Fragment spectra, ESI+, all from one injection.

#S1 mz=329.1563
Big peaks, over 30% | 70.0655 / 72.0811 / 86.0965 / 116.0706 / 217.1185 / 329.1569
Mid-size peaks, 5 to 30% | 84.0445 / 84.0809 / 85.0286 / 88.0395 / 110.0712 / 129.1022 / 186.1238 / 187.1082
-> By mass alone: 116.0706 C5H10NO2+, 88.0395 C3H6NO2+, 86.0965 C5H12N+, 85.0286 C4H5O2+, 84.0809 C5H10N+, 84.0445 C4H6NO+, 72.0811 C4H10N+, 70.0655 C4H8N+. No formula scored well. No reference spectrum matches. Eluted at 1.0 min.

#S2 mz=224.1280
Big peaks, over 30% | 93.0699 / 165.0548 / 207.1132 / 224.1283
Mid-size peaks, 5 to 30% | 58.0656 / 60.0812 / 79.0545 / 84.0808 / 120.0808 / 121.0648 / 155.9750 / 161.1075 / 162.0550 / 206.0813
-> Best ion formula, uncertain: C12H18NO3+. A better scan would help confirm this. Eluted at 1.0 min.
Assigned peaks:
  224.1283 C12H18NO3+ precursor
  165.0548 C9H9O3+ loss of C3H9N
  162.0550 C9H8NO2+ loss of C3H10O
  121.0648 C8H9O+
  120.0808 C8H10N+
  93.0699 C7H9+
  84.0808 C5H10N+
  79.0545 C6H7+
  60.0812 C3H10N+
  58.0656 C3H8N+

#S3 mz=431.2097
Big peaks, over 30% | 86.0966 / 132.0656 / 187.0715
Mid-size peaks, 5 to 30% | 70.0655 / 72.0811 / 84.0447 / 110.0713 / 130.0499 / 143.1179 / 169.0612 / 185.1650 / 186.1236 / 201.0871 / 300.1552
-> By mass alone: 132.0656 C5H10NO3+, 130.0499 C5H8NO3+, 86.0966 C5H12N+, 84.0447 C4H6NO+, 72.0811 C4H10N+, 70.0655 C4H8N+. No formula scored well. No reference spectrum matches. Eluted at 1.1 min.

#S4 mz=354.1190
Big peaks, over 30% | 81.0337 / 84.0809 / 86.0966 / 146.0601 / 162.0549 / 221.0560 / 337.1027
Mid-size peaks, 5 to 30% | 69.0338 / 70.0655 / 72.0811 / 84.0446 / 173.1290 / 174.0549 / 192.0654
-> C16H20NO8+; most likely C16H19NO8 as [M+H]+. No structure assigned. Eluted at 1.1 min.
Assigned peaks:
  192.0654 C10H10NO3+
  174.0549 C10H8NO2+
  162.0549 C9H8NO2+
  146.0601 C9H8NO+
  86.0966 C5H12N+
  84.0809 C5H10N+
  84.0446 C4H6NO+
  81.0337 C5H5O+
  72.0811 C4H10N+
  70.0655 C4H8N+
  69.0338 C4H5O+
Candidates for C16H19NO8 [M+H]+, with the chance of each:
  2-oxindole-3-acetyl-glucose, O=C(CC1C(=O)Nc2ccccc21)OC1OC(CO)C(O)C(O)C1O: 14%
  O=C(Cc1c[nH]c2ccc(O)cc12)OC1C(O)C(O)C(O)C(O)C1O (in silico): 10%
  none of these: 76%

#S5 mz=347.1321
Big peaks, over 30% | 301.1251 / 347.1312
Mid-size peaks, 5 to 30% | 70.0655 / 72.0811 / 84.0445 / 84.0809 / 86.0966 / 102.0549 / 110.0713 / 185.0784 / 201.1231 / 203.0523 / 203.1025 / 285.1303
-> Losses from the precursor: C6H10O5 to 185.0784. By mass alone: 102.0549 C4H8NO2+, 86.0966 C5H12N+, 84.0809 C5H10N+, 84.0445 C4H6NO+, 72.0811 C4H10N+, 70.0655 C4H8N+. No formula scored well. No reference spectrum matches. Eluted at 1.0 min.

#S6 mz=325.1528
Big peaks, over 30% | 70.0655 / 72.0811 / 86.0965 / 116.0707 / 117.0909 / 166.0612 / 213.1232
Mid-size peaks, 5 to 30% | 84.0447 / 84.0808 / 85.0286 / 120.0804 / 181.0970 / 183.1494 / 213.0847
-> By mass alone: 120.0804 C8H10N+, 116.0707 C5H10NO2+, 86.0965 C5H12N+, 85.0286 C4H5O2+, 84.0808 C5H10N+, 84.0447 C4H6NO+, 72.0811 C4H10N+, 70.0655 C4H8N+. No formula scored well. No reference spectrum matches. Eluted at 1.0 min.

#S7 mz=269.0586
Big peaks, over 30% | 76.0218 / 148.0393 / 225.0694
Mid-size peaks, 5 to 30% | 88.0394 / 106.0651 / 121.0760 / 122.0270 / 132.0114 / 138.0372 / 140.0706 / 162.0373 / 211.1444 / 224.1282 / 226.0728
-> C11H13N2O4S+; most likely C11H12N2O4S as [M+H]+. No structure assigned. Likely class: Carboxylic acids and derivatives. Eluted at 0.9 min.
Assigned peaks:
  225.0694 C10H13N2O2S+ loss of CO2
  162.0373 C9H8NS+
  148.0393 C8H6NO2+
  140.0706 C7H10NO2+
  138.0372 C7H8NS+
  132.0114 C4H6NO2S+
  122.0270 C3H8NO2S+
  121.0760 C7H9N2+
  106.0651 C7H8N+
  88.0394 C3H6NO2+
  76.0218 C2H6NS+

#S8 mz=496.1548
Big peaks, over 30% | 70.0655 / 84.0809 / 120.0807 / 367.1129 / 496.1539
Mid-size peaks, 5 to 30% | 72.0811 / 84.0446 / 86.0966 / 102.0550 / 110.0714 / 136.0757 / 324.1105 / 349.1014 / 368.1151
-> Best ion formula, uncertain: C20H23N7NaO7+. Eluted at 1.0 min.
Assigned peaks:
  496.1539 C20H23N7NaO7+ precursor
  367.1129 C15H16N6NaO4+
  136.0757 C8H10NO+
  120.0807 C8H10N+
  110.0714 C5H8N3+
  102.0550 C4H8NO2+
  86.0966 C5H12N+
  84.0809 C5H10N+
  84.0446 C4H6NO+
  72.0811 C4H10N+
  70.0655 C4H8N+
Candidates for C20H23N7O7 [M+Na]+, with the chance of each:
  Folinic acid, Nc1nc(=O)c2c([nH]1)NCC(CNc1ccc(C(=O)NC(CCC(=O)O)C(=O)O)cc1)N2C=O: 30%
  10-Formyltetrahydrofolate, Nc1nc2c(c(=O)[nH]1)NC(CN(C=O)c1ccc(C(=O)NC(CCC(=O)O)C(=O)O)cc1)CN2: 5%
  none of these: 65%

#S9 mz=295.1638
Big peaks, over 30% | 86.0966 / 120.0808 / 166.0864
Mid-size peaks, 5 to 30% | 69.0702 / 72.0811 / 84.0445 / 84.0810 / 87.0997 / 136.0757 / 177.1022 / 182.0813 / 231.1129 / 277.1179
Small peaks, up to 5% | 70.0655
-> Tentatively H-Leu-Tyr-OH, CC(C)CC(N)C(=O)NC(Cc1ccc(O)cc1)C(=O)O or a related isomer (C15H22N2O4, [M+H]+). Likely class: Carboxylic acids and derivatives. Eluted at 1.1 min.
Assigned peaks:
  231.1129 C13H15N2O2+ loss of C2H8O2
  182.0813 C9H12NO3+
  177.1022 C10H13N2O+
  166.0864 C9H12NO2+
  136.0757 C8H10NO+
  120.0808 C8H10N+
  86.0966 C5H12N+
  84.0810 C5H10N+
  84.0445 C4H6NO+
  72.0811 C4H10N+
  70.0655 C4H8N+
  69.0702 C5H9+
Candidates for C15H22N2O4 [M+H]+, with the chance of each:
  H-Leu-Tyr-OH, CC(C)CC(N)C(=O)NC(Cc1ccc(O)cc1)C(=O)O: 54%
  Ile-Tyr, CCC(C)C(N)C(=O)NC(Cc1ccc(O)cc1)C(=O)O: 11%
  none of these: 35%

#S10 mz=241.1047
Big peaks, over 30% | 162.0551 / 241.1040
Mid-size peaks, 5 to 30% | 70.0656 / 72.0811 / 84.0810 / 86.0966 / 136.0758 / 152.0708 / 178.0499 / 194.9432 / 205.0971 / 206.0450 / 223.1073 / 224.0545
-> By mass alone: 86.0966 C5H12N+, 84.0810 C5H10N+, 72.0811 C4H10N+, 70.0656 C4H8N+. No formula scored well. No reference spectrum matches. Eluted at 1.0 min.

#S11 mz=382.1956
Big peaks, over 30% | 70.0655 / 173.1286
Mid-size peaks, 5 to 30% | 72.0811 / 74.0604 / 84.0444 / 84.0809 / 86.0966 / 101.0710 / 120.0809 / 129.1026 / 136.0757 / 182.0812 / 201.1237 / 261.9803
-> Tentatively Thr-Val-Tyr, CC(C)C(NC(=O)C(N)C(C)O)C(=O)NC(Cc1ccc(O)cc1)C(=O)O or a related isomer (C18H27N3O6, [M+H]+). Eluted at 1.1 min.
Assigned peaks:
  201.1237 C9H17N2O3+
  182.0812 C9H12NO3+
  173.1286 C8H17N2O2+
  136.0757 C8H10NO+
  129.1026 C6H13N2O+
  120.0809 C8H10N+
  101.0710 C4H9N2O+
  86.0966 C5H12N+
  84.0809 C5H10N+
  84.0444 C4H6NO+
  74.0604 C3H8NO+
  72.0811 C4H10N+
  70.0655 C4H8N+
Candidates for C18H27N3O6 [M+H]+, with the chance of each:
  Thr-Val-Tyr, CC(C)C(NC(=O)C(N)C(C)O)C(=O)NC(Cc1ccc(O)cc1)C(=O)O: 20%
  Val-Thr-Tyr, CC(C)C(N)C(=O)NC(C(=O)NC(Cc1ccc(O)cc1)C(=O)O)C(C)O: 5%
  Ser-Ile-Tyr, CCC(C)C(NC(=O)C(N)CO)C(=O)NC(Cc1ccc(O)cc1)C(=O)O: 5%
  none of these: 70%

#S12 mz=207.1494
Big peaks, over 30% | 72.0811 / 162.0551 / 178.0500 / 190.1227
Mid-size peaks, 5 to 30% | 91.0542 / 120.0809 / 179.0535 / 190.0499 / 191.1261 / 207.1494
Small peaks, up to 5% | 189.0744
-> C12H19N2O+; most likely C12H18N2O as [M+H]+. No structure assigned. Eluted at 1.1 min.
Assigned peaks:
  207.1494 C12H19N2O+ precursor
  190.1227 C12H16NO+ loss of NH3
  120.0809 C8H10N+ loss of C4H9NO
  91.0542 C7H7+
  72.0811 C4H10N+
Candidates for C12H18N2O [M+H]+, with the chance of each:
  N-(4-aminobutyl)-2-phenylacetamide, NCCCCNC(=O)Cc1ccccc1 (in silico): 22%
  none of these: 78%

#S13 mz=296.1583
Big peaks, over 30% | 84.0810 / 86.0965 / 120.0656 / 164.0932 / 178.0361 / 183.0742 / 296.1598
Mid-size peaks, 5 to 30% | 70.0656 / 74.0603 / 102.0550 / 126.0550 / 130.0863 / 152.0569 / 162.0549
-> Best ion formula, uncertain: C14H22N3O4+. A better scan would help confirm this. Eluted at 1.0 min.
Assigned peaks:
  296.1598 C14H22N3O4+ precursor
  162.0549 C9H8NO2+
  130.0863 C6H12NO2+
  126.0550 C6H8NO2+
  120.0656 C4H10NO3+
  102.0550 C4H8NO2+
  86.0965 C5H12N+
  84.0810 C5H10N+
  74.0603 C3H8NO+
  70.0656 C4H8N+

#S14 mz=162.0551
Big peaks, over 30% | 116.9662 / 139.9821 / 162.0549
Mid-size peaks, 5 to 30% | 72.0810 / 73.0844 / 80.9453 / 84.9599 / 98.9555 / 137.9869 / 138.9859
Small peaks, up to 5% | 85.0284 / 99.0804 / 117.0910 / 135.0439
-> Best ion formula, uncertain: C9H8NO2+. The call may need more than this one scan. Much of the strong signal is not assigned to this ion. Eluted at 1.0 min.

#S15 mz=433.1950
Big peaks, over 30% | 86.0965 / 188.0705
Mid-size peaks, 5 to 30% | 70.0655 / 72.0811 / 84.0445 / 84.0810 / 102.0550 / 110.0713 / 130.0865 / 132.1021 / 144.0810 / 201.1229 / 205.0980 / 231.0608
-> Best ion formula, uncertain: C17H29N4O9+. Eluted at 1.0 min.
Assigned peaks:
  231.0608 C8H11N2O6+
  205.0980 C11H13N2O2+
  201.1229 C9H17N2O3+
  188.0705 C11H10NO2+
  144.0810 C10H10N+
  132.1021 C6H14NO2+
  130.0865 C6H12NO2+
  110.0713 C5H8N3+
  102.0550 C4H8NO2+
  86.0965 C5H12N+
  84.0810 C5H10N+
  84.0445 C4H6NO+
  72.0811 C4H10N+
  70.0655 C4H8N+

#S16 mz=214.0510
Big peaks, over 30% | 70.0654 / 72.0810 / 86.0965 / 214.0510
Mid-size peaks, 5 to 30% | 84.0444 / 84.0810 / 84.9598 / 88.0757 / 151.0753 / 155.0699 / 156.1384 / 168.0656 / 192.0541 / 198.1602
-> Best ion formula, uncertain: C7H13NNaO3S+. The call may need more than this one scan. Eluted at 1.0 min.
Assigned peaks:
  214.0510 C7H13NNaO3S+ precursor
  88.0757 C4H10NO+
  86.0965 C5H12N+
  84.0810 C5H10N+
  84.0444 C4H6NO+
  72.0810 C4H10N+
  70.0654 C4H8N+
Candidates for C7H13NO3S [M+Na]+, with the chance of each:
  N-acetyl-dl-methionine, CSCCC(NC(C)=O)C(=O)O: 41%
  none of these: 59%

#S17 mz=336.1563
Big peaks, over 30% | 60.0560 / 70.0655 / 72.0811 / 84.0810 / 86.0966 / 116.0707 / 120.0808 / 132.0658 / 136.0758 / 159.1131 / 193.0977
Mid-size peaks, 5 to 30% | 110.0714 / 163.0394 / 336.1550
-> C16H22N3O5+; most likely C16H21N3O5 as [M+H]+. No structure assigned. Likely class: Carboxylic acids and derivatives. Eluted at 0.9 min.
Assigned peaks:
  336.1550 C16H22N3O5+ precursor
  193.0977 C10H13N2O2+
  163.0394 C9H7O3+
  159.1131 C7H15N2O2+
  136.0758 C8H10NO+
  132.0658 C5H10NO3+
  120.0808 C8H10N+
  116.0707 C5H10NO2+
  110.0714 C5H8N3+
  86.0966 C5H12N+
  84.0810 C5H10N+
  72.0811 C4H10N+
  70.0655 C4H8N+
Candidates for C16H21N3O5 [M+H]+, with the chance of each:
  Gly-Tyr-Pro, NCC(=O)NC(Cc1ccc(O)cc1)C(=O)N1CCCC1C(=O)O: 14%
  none of these: 86%

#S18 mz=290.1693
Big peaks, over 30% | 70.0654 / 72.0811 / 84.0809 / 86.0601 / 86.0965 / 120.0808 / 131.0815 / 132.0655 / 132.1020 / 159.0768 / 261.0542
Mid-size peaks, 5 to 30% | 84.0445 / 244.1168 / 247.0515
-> Best ion formula, uncertain: C12H24N3O5+. A better scan would help confirm this. Eluted at 0.9 min.
Assigned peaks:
  244.1168 C11H18NO5+ loss of CH6N2
  159.0768 C6H11N2O3+
  132.1020 C6H14NO2+
  132.0655 C5H10NO3+
  131.0815 C5H11N2O2+
  120.0808 C8H10N+
  86.0965 C5H12N+
  86.0601 C4H8NO+
  84.0809 C5H10N+
  84.0445 C4H6NO+
  72.0811 C4H10N+
  70.0654 C4H8N+

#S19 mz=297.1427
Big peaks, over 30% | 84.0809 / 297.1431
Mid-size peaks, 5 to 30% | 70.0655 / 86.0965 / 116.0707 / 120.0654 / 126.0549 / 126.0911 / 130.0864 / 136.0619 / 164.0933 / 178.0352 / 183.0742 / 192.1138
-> C14H21N2O5+; most likely C14H20N2O5 as [M+H]+. No structure assigned. A better scan would help confirm this. Eluted at 0.9 min.
Assigned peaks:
  297.1431 C14H21N2O5+ precursor
  192.1138 C12H16O2+•
  130.0864 C6H12NO2+
  126.0911 C7H12NO+
  126.0549 C6H8NO2+
  120.0654 C4H10NO3+
  116.0707 C5H10NO2+
  86.0965 C5H12N+
  84.0809 C5H10N+
  70.0655 C4H8N+
Candidates, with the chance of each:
  CC(=O)NC(CCCCn1cc(O)c(=O)cc1C)C(=O)O as [M+H]+ (in silico): 4%
  CC(=O)NC(CCCCn1ccc(=O)c(O)c1C)C(=O)O as [M+H]+ (in silico): 3%
  CC(=O)NC(CCCC[n+]1cc(O)cc(CO)c1)C(=O)O as [M]+: 3%
  none of these: 90%

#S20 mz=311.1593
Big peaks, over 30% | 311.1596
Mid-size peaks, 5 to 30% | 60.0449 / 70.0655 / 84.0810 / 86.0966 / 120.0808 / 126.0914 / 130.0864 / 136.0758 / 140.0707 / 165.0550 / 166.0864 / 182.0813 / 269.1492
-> Best ion formula, uncertain: C15H23N2O5+. Eluted at 1.1 min.
Assigned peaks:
  311.1596 C15H23N2O5+ precursor
  269.1492 C13H21N2O4+ loss of C2H2O
  182.0813 C9H12NO3+
  166.0864 C9H12NO2+
  165.0550 C9H9O3+
  140.0707 C7H10NO2+
  136.0758 C8H10NO+
  130.0864 C6H12NO2+
  126.0914 C7H12NO+
  120.0808 C8H10N+
  86.0966 C5H12N+
  84.0810 C5H10N+
  70.0655 C4H8N+
  60.0449 C2H6NO+

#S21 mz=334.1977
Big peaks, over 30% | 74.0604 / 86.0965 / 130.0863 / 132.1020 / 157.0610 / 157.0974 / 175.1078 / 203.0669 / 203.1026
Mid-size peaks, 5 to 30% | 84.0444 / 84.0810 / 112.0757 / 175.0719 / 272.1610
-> Tentatively Thr-Thr-Leu, CC(C)CC(NC(=O)C(NC(=O)C(N)C(C)O)C(C)O)C(=O)O or a related isomer (C14H27N3O6, [M+H]+). Eluted at 1.1 min.
Assigned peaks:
  272.1610 C12H22N3O4+ loss of C2H6O2
  203.1026 C8H15N2O4+
  203.0669 C7H11N2O5+
  175.1078 C7H15N2O3+
  175.0719 C6H11N2O4+
  157.0974 C7H13N2O2+
  157.0610 C6H9N2O3+
  132.1020 C6H14NO2+
  130.0863 C6H12NO2+
  112.0757 C6H10NO+
  86.0965 C5H12N+
  84.0810 C5H10N+
  84.0444 C4H6NO+
  74.0604 C3H8NO+
Candidates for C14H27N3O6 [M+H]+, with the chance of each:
  Thr-Thr-Leu, CC(C)CC(NC(=O)C(NC(=O)C(N)C(C)O)C(C)O)C(=O)O: 15%
  Thr-Thr-Ile, CCC(C)C(NC(=O)C(NC(=O)C(N)C(C)O)C(C)O)C(=O)O: 11%
  none of these: 74%

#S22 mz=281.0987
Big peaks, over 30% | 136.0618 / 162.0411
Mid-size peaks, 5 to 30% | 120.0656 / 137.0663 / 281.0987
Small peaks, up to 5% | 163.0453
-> Tentatively 3-hydroxy-2-(7H-purin-6-ylcarbamoylamino)butanoic acid, CC(O)C(NC(=O)Nc1ncnc2nc[nH]c12)C(=O)O (C10H12N6O4, [M+H]+). Eluted at 0.9 min.
Assigned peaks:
  281.0987 C10H13N6O4+ precursor
  162.0411 C6H4N5O+
  136.0618 C5H6N5+
  120.0656 C4H10NO3+
Candidates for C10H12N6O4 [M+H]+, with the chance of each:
  3-hydroxy-2-(7H-purin-6-ylcarbamoylamino)butanoic acid, CC(O)C(NC(=O)Nc1ncnc2nc[nH]c12)C(=O)O: 66%
  none of these: 34%

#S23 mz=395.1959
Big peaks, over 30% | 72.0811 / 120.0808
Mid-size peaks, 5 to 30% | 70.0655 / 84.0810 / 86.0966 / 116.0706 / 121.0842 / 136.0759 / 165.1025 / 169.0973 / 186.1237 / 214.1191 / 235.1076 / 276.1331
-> By mass alone: 120.0808 C8H10N+, 116.0706 C5H10NO2+, 86.0966 C5H12N+, 84.0810 C5H10N+, 72.0811 C4H10N+, 70.0655 C4H8N+. No formula scored well. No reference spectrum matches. Eluted at 1.1 min.

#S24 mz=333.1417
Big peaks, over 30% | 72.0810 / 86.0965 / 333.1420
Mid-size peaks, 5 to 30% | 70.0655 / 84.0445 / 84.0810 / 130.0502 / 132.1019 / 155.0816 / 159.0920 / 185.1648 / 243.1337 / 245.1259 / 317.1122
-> Best ion formula, uncertain: C15H22N2NaO5+. This ion alone may not settle the call. Eluted at 0.9 min.
Assigned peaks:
  333.1420 C15H22N2NaO5+ precursor
  317.1122 C14H18N2NaO5+ loss of CH4
  245.1259 C12H18N2NaO2+ loss of C3H4O3
  243.1337 C11H19N2O4+ loss of C4H3NaO
  159.0920 C10H11N2+
  155.0816 C7H11N2O2+
  132.1019 C6H14NO2+
  130.0502 C5H8NO3+
  86.0965 C5H12N+
  84.0810 C5H10N+
  84.0445 C4H6NO+
  72.0810 C4H10N+
  70.0655 C4H8N+

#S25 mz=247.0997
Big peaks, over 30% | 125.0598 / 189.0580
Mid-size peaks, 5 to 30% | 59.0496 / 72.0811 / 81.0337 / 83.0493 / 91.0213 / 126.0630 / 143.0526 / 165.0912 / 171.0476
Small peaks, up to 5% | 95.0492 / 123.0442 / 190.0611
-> C11H19O4S+; most likely C11H18O4S as [M+H]+. No structure assigned. Eluted at 1.1 min.
Assigned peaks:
  189.0580 C8H13O3S+ loss of C3H6O
  171.0476 C8H11O2S+ loss of C3H8O2
  165.0912 C10H13O2+ loss of CH6O2S
  143.0526 C7H11OS+
  125.0598 C7H9O2+
  123.0442 C7H7O2+
  95.0492 C6H7O+
  91.0213 C3H7OS+
  83.0493 C5H7O+
  81.0337 C5H5O+
  59.0496 C3H7O+

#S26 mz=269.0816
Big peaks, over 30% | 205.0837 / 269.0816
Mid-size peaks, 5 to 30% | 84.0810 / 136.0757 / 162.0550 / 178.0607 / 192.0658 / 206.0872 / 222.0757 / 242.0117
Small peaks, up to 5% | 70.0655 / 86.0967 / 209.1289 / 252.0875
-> C11H18NaO4S+; most likely C11H18O4S as [M+Na]+. No structure assigned. This ion alone may not settle the call. Eluted at 1.1 min.
Assigned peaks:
  269.0816 C11H18NaO4S+ precursor
  205.0837 C10H14NaO3+ loss of CH4OS

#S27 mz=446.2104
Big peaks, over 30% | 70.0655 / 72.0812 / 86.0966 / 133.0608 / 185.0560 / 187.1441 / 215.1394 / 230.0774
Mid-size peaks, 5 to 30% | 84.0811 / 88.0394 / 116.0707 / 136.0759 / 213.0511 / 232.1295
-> By mass alone: 116.0707 C5H10NO2+, 88.0394 C3H6NO2+, 86.0966 C5H12N+, 84.0811 C5H10N+, 72.0812 C4H10N+, 70.0655 C4H8N+. No formula scored well. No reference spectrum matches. Eluted at 1.1 min.

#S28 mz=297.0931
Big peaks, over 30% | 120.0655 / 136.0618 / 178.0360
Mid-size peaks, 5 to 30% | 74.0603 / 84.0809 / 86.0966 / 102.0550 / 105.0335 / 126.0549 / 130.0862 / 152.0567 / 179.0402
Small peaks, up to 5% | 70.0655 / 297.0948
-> By mass alone: 120.0655 C4H10NO3+, 102.0550 C4H8NO2+, 86.0966 C5H12N+, 84.0809 C5H10N+, 74.0603 C3H8NO+. No formula scored well. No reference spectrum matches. Eluted at 1.0 min.

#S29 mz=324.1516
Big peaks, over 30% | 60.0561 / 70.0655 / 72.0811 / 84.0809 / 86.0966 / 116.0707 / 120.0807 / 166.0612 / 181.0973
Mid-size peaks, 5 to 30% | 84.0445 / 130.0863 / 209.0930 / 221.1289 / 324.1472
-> By mass alone: 120.0807 C8H10N+, 116.0707 C5H10NO2+, 86.0966 C5H12N+, 84.0809 C5H10N+, 84.0445 C4H6NO+, 72.0811 C4H10N+, 70.0655 C4H8N+. No formula scored well. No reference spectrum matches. Eluted at 0.9 min.

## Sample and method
Sample origin: Mus musculus
Instrument: Q Exactive
Study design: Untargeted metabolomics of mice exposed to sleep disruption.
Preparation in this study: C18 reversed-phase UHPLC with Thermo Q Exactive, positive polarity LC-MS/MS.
Treatment: sleep disruption (group not specified)
Strain: C57BL/6N
Method: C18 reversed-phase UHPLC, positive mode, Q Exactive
Study: ONR MouseStudy
